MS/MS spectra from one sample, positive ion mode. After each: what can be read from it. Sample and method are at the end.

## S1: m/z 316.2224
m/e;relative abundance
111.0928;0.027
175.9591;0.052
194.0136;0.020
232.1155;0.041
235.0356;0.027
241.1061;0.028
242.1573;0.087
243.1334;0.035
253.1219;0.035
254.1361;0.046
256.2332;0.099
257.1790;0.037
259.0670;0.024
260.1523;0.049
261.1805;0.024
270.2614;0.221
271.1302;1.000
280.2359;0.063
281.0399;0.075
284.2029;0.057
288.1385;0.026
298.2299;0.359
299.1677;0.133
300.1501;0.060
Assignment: Composition C18H31NNaO2+; not identified further. Another ion of the same compound would help confirm this. Observed at 715 s.

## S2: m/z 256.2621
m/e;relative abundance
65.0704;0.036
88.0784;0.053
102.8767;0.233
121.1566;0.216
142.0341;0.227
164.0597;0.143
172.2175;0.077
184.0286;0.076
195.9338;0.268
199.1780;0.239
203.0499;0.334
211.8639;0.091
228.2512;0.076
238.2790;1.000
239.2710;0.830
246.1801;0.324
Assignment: Best ion formula, uncertain: C16H34NO+. Some main peaks are unassigned, so the spectrum may be mixed. Observed at 734 s.

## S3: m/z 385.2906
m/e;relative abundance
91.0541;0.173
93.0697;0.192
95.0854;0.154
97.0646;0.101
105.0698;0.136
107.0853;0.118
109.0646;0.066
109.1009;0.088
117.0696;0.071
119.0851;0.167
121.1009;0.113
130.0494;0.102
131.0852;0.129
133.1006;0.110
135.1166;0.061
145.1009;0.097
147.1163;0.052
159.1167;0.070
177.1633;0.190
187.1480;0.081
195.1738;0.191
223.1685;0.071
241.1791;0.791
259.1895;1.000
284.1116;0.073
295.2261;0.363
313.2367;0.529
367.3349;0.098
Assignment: By mass alone: 159.1167 C12H15+, 147.1163 C11H15+, 145.1009 C11H13+, 135.1166 C10H15+, 133.1006 C10H13+, 131.0852 C10H11+, 130.0494 C5H8NO3+, 121.1009 C9H13+, 119.0851 C9H11+, 117.0696 C9H9+, 109.1009 C8H13+, 109.0646 C7H9O+, 107.0853 C8H11+, 105.0698 C8H9+, 97.0646 C6H9O+, 95.0854 C7H11+, 93.0697 C7H9+, 91.0541 C7H7+. Observed at 751 s.

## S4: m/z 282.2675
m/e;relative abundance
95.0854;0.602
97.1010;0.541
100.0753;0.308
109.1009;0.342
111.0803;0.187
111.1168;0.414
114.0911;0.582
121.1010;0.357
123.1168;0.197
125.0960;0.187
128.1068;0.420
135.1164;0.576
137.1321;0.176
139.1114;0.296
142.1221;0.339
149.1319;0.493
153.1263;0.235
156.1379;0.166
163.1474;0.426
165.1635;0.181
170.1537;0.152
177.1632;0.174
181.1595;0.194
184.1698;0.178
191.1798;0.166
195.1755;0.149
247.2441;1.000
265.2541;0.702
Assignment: No annotation. Observed at 791 s.

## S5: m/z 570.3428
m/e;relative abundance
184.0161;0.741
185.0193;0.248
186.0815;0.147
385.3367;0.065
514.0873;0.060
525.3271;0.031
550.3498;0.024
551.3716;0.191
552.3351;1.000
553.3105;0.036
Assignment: Precursor loses H2O to 552.3351. Observed at 838 s.

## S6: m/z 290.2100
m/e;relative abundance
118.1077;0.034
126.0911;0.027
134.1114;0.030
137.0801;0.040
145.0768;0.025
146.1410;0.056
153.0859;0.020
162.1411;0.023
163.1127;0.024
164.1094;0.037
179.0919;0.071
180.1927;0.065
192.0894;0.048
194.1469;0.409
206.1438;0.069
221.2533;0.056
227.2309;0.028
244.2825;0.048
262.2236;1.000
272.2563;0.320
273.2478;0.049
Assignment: Composition C18H28NO2+; not identified further. This scan alone may not settle the call. Some main peaks are unassigned, so the spectrum may be mixed. Observed at 861 s.

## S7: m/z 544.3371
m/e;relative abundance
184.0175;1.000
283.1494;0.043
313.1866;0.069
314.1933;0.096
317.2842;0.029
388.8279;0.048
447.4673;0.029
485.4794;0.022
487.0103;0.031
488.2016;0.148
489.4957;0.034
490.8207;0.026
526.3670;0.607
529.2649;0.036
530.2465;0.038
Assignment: Best ion formula, uncertain: C28H51NO7P+. This scan alone may not settle the call. Observed at 864 s.

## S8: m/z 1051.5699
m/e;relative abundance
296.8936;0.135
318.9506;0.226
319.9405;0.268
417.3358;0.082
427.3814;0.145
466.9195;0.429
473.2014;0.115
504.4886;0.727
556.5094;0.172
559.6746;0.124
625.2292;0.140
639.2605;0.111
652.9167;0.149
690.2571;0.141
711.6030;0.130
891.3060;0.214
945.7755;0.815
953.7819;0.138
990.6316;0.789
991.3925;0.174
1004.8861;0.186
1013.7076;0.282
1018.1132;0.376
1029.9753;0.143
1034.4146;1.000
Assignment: Best ion formula, uncertain: C50H87N2O21+. This scan alone may not settle the call. Observed at 883 s.

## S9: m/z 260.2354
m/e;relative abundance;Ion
95.0854;0.201;C7H11+
105.0697;0.014;C8H9+
109.1010;0.170;C8H13+
119.0853;0.012;C9H11+
123.1166;0.161;C9H15+
131.0851;0.024;C10H11+
133.1009;0.011;C10H13+
134.0961;0.011;C9H12N+
137.1321;0.080;C10H17+
145.1010;0.034;C11H13+
147.1167;0.014;C11H15+
148.1118;0.023;C10H14N+
150.1272;0.014;C10H16N+
151.1479;0.017;C11H19+
159.1165;0.034;C12H15+
161.1322;0.015;C12H17+ (C6H13N lost)
162.1274;0.040;C11H16N+ (C7H14 lost)
164.1428;0.022;C11H18N+ (C7H12 lost)
173.1319;0.043;C13H17+ (C5H13N lost)
176.1429;0.122;C12H18N+ (C6H12 lost)
178.1586;0.031;C12H20N+ (C6H10 lost)
187.1478;0.024;C14H19+ (C4H11N lost)
190.1585;0.242;C13H20N+ (C5H10 lost)
204.1741;0.216;C14H22N+ (C4H8 lost)
218.1897;0.057;C15H24N+ (C3H6 lost)
243.0194;0.010;
243.2103;0.020;C18H27+ (NH3 lost)
260.2368;1.000;C18H30N+ (precursor)
Assignment: [M+H]+ of C18H29N; a weak lead is octadeca-9,12,15-trienenitrile, CCC=CCC=CCC=CCCCCCCCC#N or something close to it. Observed at 884 s.
Ranked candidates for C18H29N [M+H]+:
  53% octadeca-9,12,15-trienenitrile, CCC=CCC=CCC=CCCCCCCCC#N
  47% not listed

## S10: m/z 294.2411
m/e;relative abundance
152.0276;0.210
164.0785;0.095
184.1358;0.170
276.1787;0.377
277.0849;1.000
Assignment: Best ion formula, uncertain: C18H32NO2+. Some main peaks are unassigned, so the spectrum may be mixed. Observed at 895 s.

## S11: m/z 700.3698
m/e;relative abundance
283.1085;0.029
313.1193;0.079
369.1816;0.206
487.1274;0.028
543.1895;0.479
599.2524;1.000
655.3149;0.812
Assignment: Candidate ion formulas, none certain: C29H59NNaO16+ 0.09. Precursor loses C2H7N to 655.3149. Observed at 918 s.

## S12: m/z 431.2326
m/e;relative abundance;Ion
98.9839;0.078;H4O4P+
263.0459;0.428;C13H12O4P+
319.1085;1.000;C17H20O4P+
375.1705;0.667;C21H28O4P+ (C4H8 lost)
Assignment: Best ion formula, uncertain: C25H36O4P+. May be an in-source fragment. Observed at 921 s.

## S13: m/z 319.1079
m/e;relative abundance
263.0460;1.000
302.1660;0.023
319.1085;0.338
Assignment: Candidate ion formulas, none certain: C17H20O4P+ 0.48; C18H20ClO3+ 0.19. Precursor loses C4H8 to 263.0460. Observed at 941 s.

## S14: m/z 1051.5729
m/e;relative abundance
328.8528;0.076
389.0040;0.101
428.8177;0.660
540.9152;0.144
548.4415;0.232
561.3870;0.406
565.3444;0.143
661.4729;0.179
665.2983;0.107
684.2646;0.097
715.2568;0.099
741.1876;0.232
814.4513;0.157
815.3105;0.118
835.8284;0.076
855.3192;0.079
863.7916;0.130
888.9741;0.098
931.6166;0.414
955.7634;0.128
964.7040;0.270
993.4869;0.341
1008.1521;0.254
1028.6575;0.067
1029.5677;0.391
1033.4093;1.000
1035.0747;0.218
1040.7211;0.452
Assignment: Composition C54H89N2O14P2+; not identified further. Another ion of the same compound would help confirm this. Some main peaks are unassigned, so the spectrum may be mixed. Observed at 955 s.

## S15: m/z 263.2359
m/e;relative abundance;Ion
93.0697;0.018;C7H9+
95.0854;0.112;C7H11+
97.1010;0.011;C7H13+
99.0803;0.012;C6H11O+
105.0697;0.011;C8H9+
107.0853;0.021;C8H11+
109.1010;0.115;C8H13+
111.0803;0.010;C7H11O+
113.0959;0.014;C7H13O+
119.0852;0.020;C9H11+
121.1010;0.042;C9H13+
123.1165;0.074;C9H15+
127.1113;0.011;C8H15O+
133.1009;0.037;C10H13+
135.1165;0.039;C10H15+
137.1321;0.038;C10H17+
147.1165;0.035;C11H15+
149.1322;0.036;C11H17+
151.1478;0.029;C11H19+
161.1321;0.035;C12H17+
163.1478;0.036;C12H19+
165.1633;0.030;C12H21+ (C6H10O lost)
175.1476;0.031;C13H19+ (C5H12O lost)
177.1635;0.010;C13H21+ (C5H10O lost)
179.1789;0.014;C13H23+ (C5H8O lost)
189.1632;0.019;C14H21+ (C4H10O lost)
245.2257;0.223;C18H29+ (H2O lost)
263.2364;1.000;C18H31O+ (precursor)
Assignment: Composition C18H31O+; not identified further. Class: Fatty Acyls. Observed at 972 s.

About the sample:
Sample origin: Mus musculus
Acquired on: LTQ Orbitrap Velos
Sample metadata: treatment: wild-type West Nile virus; time: 1 days; strain: C57BL/6J; extract: MPLEx chloroform/methanol, lipid phase; material: brain cortex; method: LC-MS/MS lipidomics, positive mode, C18 150 mm
Data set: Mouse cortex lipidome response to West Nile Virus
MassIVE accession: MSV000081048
